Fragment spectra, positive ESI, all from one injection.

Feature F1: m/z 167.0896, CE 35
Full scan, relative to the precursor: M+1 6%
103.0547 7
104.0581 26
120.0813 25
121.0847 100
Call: The ion is C9H12NO2+. The selected precursor is its M+1 isotope peak. Retention 270 s.

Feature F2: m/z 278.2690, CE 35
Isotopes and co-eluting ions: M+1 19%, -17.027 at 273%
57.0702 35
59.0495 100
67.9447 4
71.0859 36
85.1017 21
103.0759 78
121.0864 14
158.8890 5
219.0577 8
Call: Tentatively 1-[2-(2-methoxyethoxy)ethoxy]decane, CCCCCCCCCCOCCOCCOC or a related isomer (C15H32O3, [M+NH4]+). Likely class: Organooxygen compounds. Retention 270 s.
Candidates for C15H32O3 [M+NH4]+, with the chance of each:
  1-[2-(2-methoxyethoxy)ethoxy]decane, CCCCCCCCCCOCCOCCOC 52%
  2-(1-decoxypropan-2-yloxy)ethanol, CCCCCCCCCCOCC(C)OCCO 4%
  none of these 44%
Peak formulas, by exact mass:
  m/z 121.0864 C5H13O3+
  m/z 103.0759 C5H11O2+
  m/z 85.1017 C6H13+
  m/z 71.0859 C5H11+
  m/z 59.0495 C3H7O+
  m/z 57.0702 C4H9+

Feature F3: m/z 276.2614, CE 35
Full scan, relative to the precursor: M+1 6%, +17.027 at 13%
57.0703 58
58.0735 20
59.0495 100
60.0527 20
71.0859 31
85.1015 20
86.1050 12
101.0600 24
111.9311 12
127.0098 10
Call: Likely formula C16H34O3 ([M+H]+, ion C16H35O3+). The selected precursor is its M+1 isotope peak. Retention 272 s.

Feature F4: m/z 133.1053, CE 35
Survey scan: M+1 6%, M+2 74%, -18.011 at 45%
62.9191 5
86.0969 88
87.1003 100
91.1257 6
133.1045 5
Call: The ion is C6H14NO2+. The selected precursor is its M+1 isotope peak. Retention 272 s.

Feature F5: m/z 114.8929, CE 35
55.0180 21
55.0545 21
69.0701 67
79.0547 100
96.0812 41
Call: Not annotated. Retention 272 s.

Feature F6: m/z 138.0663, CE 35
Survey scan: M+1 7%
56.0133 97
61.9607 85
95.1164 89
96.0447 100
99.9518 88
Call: Likely formula C6H7N3O ([M+H]+, ion C6H8N3O+). Much of the strong signal is not assigned to this ion. Retention 269 s.

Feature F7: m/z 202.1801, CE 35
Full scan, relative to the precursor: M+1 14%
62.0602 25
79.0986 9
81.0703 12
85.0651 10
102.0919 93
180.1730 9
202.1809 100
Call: [M+H]+ of C11H23NO2, probably 4-Hydroxy-1-(2-hydroxyethyl)-2,2,6,6-tetramethylpiperidine, CC1(C)CC(O)CC(C)(C)N1CCO. Likely class: Piperidines. Retention 271 s.
Candidates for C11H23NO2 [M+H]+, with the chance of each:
  4-Hydroxy-1-(2-hydroxyethyl)-2,2,6,6-tetramethylpiperidine, CC1(C)CC(O)CC(C)(C)N1CCO 76%
  1-(2-hydroxyethyl)-2,2,5,6-tetramethylpiperidin-4-ol, CC1C(O)CC(C)(C)N(CCO)C1C 4%
  1-(2-hydroxyethyl)-2,2,5,5-tetramethylpiperidin-4-ol, CC1(C)CN(CCO)C(C)(C)CC1O 4%
  none of these 16%
Peak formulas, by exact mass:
  m/z 202.1809 precursor
  m/z 102.0919 C5H12NO+
  m/z 85.0651 C5H9O+
  m/z 81.0703 C6H9+
  m/z 62.0602 C2H8NO+

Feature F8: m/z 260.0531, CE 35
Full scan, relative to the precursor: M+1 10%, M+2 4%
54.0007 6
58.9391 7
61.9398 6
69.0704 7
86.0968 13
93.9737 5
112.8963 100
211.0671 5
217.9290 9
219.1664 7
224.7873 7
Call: Likely inorganic or metal-containing ion. Retention 269 s.

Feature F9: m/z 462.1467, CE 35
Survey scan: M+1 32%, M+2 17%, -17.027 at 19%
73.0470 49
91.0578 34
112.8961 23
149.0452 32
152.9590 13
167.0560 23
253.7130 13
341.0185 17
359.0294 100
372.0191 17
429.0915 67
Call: Likely siloxane background ion. Retention 268 s.

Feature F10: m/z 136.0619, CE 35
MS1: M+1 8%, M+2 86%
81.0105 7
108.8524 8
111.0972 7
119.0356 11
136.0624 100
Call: The ion is C5H6N5+. Retention 272 s.

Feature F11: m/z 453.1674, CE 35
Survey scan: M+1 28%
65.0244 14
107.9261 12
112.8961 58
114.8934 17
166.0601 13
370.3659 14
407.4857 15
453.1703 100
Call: Best ion formula, uncertain: C24H30KO6+. Another ion of the same compound would help confirm this. Much of the strong signal is not assigned to this ion. Retention 270 s.

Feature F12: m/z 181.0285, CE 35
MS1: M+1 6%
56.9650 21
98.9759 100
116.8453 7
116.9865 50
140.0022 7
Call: Likely inorganic or metal-containing ion. Retention 272 s.

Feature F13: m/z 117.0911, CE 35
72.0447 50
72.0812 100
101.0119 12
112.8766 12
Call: The ion is C6H13O2+. May be an in-source fragment. Much of the strong signal is not assigned to this ion. The spectrum may be mixed. Retention 269 s.

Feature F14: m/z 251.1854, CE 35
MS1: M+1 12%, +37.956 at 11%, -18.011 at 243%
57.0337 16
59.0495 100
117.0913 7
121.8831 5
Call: Tentatively Tetrapropylene glycol, CC(O)COC(C)COC(C)COC(C)CO or a related isomer (C12H26O5, [M+H]+). Likely class: Organooxygen compounds. Retention 272 s.
Candidates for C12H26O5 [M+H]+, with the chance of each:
  Tetrapropylene glycol, CC(O)COC(C)COC(C)COC(C)CO 38%
  CC(O)COCC(C)OC(C)COCC(C)O 7%
  1-[2-[2-(2-hydroxypropoxy)propoxy]propoxy]propan-2-ol, CC(O)COCC(C)OCC(C)OCC(C)O 6%
  3-[3-[3-(3-hydroxypropoxy)propoxy]propoxy]propan-1-ol, OCCCOCCCOCCCOCCCO 4%
  none of these 45%
Peak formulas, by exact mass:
  m/z 117.0913 C6H13O2+
  m/z 59.0495 C3H7O+
  m/z 57.0337 C3H5O+

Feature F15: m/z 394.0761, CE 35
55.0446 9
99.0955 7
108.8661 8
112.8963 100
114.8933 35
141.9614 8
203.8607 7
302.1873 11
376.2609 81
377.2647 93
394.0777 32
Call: The ion is C13H17KN5O7+. Another ion of the same compound would help confirm this. Much of the strong signal is not assigned to this ion. The spectrum may be mixed. Retention 269 s.

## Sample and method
Organism: Vibrio cholerae
Instrument: Thermo Fusion Orbitrap
Strain: N16961 background
Material: bacterial cells
Method: hilic pos
Run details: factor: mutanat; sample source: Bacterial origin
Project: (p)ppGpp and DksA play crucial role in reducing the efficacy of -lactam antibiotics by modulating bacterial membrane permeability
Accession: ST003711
